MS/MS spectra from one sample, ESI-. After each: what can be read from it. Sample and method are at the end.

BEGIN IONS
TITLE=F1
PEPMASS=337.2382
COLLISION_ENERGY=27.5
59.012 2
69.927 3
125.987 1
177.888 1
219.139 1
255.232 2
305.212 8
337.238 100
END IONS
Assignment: Tentatively aphidicolin, CC1(CO)C(O)CCC2(C)C1CCC1CC3CC12CCC3(O)CO (C20H34O4, [M-H]-).
Candidates for C20H34O4 [M-H]-, with the chance of each: aphidicolin, CC1(CO)C(O)CCC2(C)C1CCC1CC3CC12CCC3(O)CO: 55%; CC1CCC2C(C)(CO)C(O)CCC2(C)C12CCC1(CCOC1)O2: 15%; COC(=O)CC1CCC2C(CCC3(C)C2CCC3(C)O)C1(C)CO: 8%; not listed: 22%
Peaks: 219.139 = C14H19O2-; 255.232 = C16H31O2-; 305.212 = C19H29O3-; 337.238 = C20H33O4- precursor

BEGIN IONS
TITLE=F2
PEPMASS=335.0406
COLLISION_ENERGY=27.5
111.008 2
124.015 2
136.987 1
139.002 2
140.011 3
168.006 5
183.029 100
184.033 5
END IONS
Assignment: [M-H]- of C15H12O9; a weak lead is COC(=O)c1cc(O)c(O)c(OC(=O)c2cc(O)c(O)c(O)c2)c1 or something close to it.
Candidates for C15H12O9 [M-H]-, with the chance of each: COC(=O)c1cc(O)c(O)c(OC(=O)c2cc(O)c(O)c(O)c2)c1: 23%; COC(=O)c1cc(O)c(OC(=O)c2cc(O)c(O)c(O)c2)c(O)c1 (in silico): 7%; not listed: 70%
Peaks: 183.029 = C8H7O5-

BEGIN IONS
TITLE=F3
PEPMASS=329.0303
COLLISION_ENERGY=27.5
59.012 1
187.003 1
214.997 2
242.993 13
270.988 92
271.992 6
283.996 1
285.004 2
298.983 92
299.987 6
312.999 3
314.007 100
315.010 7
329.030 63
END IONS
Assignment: [M-H]- of C16H10O8; a weak lead is 3,4'-Di-O-methylellagic acid, COc1cc2c(=O)oc3c(OC)c(O)cc4c(=O)oc(c1O)c2c34 or something close to it.
Candidates for C16H10O8 [M-H]-, with the chance of each: COc1c(O)cc2c(=O)oc3c(OC)c(O)cc4c(=O)oc1c2c34: 8%; 3,4'-Di-O-methylellagic acid, COc1cc2c(=O)oc3c(OC)c(O)cc4c(=O)oc(c1O)c2c34: 7%; 2,3-Di-O-methylellagic acid, COc1cc2c(=O)oc3c(O)c(O)cc4c(=O)oc(c1OC)c2c34: 6%; 4,4'-Di-O-methylellagic acid, COc1cc2c(=O)oc3c(O)c(OC)cc4c(=O)oc(c1O)c2c34: 3%; not listed: 76%

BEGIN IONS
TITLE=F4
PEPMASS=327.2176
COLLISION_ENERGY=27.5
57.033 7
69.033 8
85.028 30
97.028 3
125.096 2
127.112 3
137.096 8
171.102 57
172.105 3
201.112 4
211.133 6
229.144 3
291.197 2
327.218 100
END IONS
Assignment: Ion formula probably C18H31O5-. This spectrum alone may not be enough to confirm it.
Peaks: 171.102 = C9H15O3-; 211.133 = C12H19O3-; 229.144 = C12H21O4-; 327.218 = C18H31O5- precursor

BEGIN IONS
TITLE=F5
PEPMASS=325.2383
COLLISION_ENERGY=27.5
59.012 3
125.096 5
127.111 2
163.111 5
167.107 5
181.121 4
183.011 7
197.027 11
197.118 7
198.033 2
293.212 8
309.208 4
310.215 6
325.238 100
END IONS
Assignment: Ion formula probably C19H33O4-. This spectrum alone may not be enough to confirm it.

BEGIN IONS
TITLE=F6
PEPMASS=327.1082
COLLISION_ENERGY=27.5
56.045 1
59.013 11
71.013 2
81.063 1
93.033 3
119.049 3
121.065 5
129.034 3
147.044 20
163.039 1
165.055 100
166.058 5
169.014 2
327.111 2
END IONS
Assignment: Mass differences fit C6H10O5 to 165.055, C6H12O6 to 147.044. No confident formula. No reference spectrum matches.

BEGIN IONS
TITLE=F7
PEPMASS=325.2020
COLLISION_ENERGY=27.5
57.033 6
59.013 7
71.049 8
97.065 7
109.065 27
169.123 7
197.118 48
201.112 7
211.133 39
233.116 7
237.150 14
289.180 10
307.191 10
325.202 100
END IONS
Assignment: A weak lead: FA 18:3;O3, C18H30O5, [M-H]-.
Peaks: 169.123 = C10H17O2-; 197.118 = C11H17O3-; 211.133 = C12H19O3-; 237.150 = C14H21O3-; 289.180 = C18H25O3-; 307.191 = C18H27O4-; 325.202 = C18H29O5- precursor

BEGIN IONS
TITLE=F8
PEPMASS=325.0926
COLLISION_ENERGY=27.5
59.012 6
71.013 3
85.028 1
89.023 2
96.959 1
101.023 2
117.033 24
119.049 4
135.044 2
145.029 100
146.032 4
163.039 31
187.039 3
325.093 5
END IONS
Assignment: Ion formula probably C15H17O8-. This spectrum alone may not be enough to confirm it.

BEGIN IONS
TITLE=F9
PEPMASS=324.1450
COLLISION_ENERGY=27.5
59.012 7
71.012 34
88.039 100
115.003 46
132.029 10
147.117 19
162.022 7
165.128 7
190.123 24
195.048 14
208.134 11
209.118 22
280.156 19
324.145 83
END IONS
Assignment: C16H22NO6-; most likely C16H23NO6 as [M-H]-. No structure assigned.

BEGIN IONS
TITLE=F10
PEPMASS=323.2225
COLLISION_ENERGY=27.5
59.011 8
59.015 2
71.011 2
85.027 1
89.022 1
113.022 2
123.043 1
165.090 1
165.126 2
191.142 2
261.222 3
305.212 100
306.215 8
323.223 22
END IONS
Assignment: Mass differences fit H2O to 305.212. Tentative formulas, best first: C19H31O4- 0.92. The first would be C19H32O4 as [M-H]-. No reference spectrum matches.

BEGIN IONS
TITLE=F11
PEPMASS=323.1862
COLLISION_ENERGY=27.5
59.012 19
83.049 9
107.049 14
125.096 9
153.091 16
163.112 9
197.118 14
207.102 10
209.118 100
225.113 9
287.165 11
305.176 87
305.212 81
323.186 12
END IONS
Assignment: Mass differences fit H2O to 305.176, 2 H2O to 287.165. No confident formula. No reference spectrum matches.

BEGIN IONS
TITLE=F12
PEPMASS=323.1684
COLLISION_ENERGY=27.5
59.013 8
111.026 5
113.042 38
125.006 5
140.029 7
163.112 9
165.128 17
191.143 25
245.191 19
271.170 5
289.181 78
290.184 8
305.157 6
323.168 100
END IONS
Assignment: Ion formula probably C18H27O3S-.
Peaks: 125.006 = C6H5OS-; 165.128 = C11H17O-; 191.143 = C13H19O-; 245.191 = C17H25O-; 271.170 = C18H23O2-; 289.181 = C18H25O3-; 305.157 = C18H25O2S-; 323.168 = C18H27O3S- precursor

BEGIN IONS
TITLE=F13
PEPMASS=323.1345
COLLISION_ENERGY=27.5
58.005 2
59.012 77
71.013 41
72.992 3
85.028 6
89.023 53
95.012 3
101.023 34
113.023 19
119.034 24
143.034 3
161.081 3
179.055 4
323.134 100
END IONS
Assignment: Ion formula probably C13H23O9-. This spectrum alone may not be enough to confirm it.

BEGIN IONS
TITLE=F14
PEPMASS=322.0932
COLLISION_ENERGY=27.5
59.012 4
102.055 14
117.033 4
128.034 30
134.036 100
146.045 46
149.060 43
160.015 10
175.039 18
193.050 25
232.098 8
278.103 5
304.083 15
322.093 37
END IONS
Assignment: Mass differences fit H2O to 304.083, C5H7NO3 to 193.050. No confident formula. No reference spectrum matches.

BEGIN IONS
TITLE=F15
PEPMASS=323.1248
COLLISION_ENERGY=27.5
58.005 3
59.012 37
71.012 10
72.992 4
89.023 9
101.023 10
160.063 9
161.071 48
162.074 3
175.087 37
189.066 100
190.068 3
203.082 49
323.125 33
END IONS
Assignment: Mass differences fit C6H10O5 to 161.071. Low-mass fragments fit 160.063 C7H6N5-. No confident formula. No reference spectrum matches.

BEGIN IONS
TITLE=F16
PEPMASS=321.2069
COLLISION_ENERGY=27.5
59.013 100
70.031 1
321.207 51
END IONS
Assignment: C19H29O4-; most likely C19H30O4 as [M-H]-. No structure assigned.

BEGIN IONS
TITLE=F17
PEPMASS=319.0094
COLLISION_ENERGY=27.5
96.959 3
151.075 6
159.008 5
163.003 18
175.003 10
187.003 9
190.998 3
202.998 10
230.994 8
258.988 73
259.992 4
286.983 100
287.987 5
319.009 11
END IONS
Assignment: Ion formula probably C14H7O9-.

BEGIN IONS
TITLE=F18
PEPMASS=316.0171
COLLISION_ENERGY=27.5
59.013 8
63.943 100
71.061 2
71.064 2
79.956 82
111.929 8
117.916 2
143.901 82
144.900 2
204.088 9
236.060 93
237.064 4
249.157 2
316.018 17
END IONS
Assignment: Likely inorganic or metal-containing ion.

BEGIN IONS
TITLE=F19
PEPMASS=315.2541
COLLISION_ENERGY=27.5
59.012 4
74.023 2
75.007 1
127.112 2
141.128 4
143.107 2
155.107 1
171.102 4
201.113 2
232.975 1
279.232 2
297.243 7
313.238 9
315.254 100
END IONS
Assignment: Ion formula probably C18H35O4-. This spectrum alone may not be enough to confirm it.

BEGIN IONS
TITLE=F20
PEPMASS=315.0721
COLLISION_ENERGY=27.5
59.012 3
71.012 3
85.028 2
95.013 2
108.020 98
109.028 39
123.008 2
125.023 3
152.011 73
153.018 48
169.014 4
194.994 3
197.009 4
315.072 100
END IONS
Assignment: Ion formula probably C13H15O9-. This spectrum alone may not be enough to confirm it.

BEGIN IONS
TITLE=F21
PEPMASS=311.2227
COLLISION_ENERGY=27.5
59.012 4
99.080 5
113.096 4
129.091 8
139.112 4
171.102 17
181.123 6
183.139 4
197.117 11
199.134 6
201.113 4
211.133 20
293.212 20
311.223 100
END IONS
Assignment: Ion formula probably C18H31O4-. This spectrum alone may not be enough to confirm it.
Peaks: 139.112 = C9H15O-; 171.102 = C9H15O3-; 181.123 = C11H17O2-; 183.139 = C11H19O2-; 199.134 = C11H19O3-; 201.113 = C10H17O4-; 211.133 = C12H19O3-; 293.212 = C18H29O3-; 311.223 = C18H31O4- precursor

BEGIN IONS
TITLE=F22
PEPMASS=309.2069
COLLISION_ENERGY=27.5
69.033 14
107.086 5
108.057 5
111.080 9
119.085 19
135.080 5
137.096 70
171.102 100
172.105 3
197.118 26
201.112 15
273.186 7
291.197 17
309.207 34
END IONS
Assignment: Ion formula probably C18H29O4-. This spectrum alone may not be enough to confirm it.
Peaks: 171.102 = C9H15O3-; 197.118 = C11H17O3-; 201.112 = C10H17O4-; 273.186 = C18H25O2-; 291.197 = C18H27O3-; 309.207 = C18H29O4- precursor

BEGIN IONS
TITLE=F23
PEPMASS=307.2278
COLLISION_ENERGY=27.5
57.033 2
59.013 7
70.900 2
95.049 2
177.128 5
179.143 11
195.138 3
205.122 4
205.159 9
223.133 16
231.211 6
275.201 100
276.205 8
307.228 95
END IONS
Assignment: Mass differences fit CH4O to 275.201. Tentative formulas, best first: C19H31O3- 0.45. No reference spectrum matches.

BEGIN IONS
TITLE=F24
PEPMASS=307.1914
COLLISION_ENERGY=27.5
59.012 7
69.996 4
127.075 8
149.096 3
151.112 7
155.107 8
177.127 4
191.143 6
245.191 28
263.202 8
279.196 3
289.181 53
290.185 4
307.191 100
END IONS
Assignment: Mass differences fit H2O to 289.181, CO2 to 263.202. Tentative formulas, best first: C18H27O4- 0.94. Assuming C18H27O4-: peaks explained: 289.181 C18H25O3-, 279.196 C17H27O3-, 263.202 C17H27O2-, 245.191 C17H25O-, 155.107 C9H15O2-, 151.112 C10H15O-, 149.096 C10H13O-, 127.075 C7H11O2-. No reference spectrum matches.

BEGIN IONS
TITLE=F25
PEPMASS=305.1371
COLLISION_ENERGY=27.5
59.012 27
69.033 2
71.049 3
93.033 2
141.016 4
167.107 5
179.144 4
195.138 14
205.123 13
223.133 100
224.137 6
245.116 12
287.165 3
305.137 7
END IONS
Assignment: Mass differences fit C2H4O2 to 245.116. No confident formula. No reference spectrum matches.

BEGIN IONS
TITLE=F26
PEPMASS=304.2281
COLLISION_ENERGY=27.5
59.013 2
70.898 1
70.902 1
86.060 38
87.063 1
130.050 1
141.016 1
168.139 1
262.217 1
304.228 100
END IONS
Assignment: C19H30NO2-; most likely C19H31NO2 as [M-H]-. No structure assigned.

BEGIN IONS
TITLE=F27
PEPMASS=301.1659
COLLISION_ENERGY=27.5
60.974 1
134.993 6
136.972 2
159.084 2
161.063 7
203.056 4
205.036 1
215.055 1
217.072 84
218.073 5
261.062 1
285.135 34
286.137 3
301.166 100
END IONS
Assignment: Tentative formulas, best first: C15H25O6- 0.71. The first would be C15H26O6 as [M-H]-. Assuming C15H25O6-: main product ions: 285.135 C14H21O6-, 217.072 C9H13O6-, 203.056 C8H11O6-, 134.993 C3H3O6-. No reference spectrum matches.

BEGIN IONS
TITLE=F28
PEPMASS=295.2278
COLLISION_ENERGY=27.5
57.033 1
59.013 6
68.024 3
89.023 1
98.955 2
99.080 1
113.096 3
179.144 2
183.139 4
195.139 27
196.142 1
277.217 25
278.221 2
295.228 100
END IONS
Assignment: Mass differences fit H2O to 277.217. Tentative formulas, best first: C18H31O3- 0.96. The first would be C18H32O3 as [M-H]-. Assuming C18H31O3-: peaks explained: 277.217 C18H29O2-, 195.139 C12H19O2-, 183.139 C11H19O2-, 179.144 C12H19O-, 113.096 C7H13O-. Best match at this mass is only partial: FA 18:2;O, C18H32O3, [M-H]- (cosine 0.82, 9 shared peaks).

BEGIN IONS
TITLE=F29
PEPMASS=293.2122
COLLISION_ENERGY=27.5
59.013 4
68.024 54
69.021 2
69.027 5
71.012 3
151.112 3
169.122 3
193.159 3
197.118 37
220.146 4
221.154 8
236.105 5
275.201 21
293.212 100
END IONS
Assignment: Composition C18H29O3-; not identified further.
Peaks: 151.112 = C10H15O-; 197.118 = C11H17O3-; 221.154 = C14H21O2-; 275.201 = C18H27O2-; 293.212 = C18H29O3- precursor
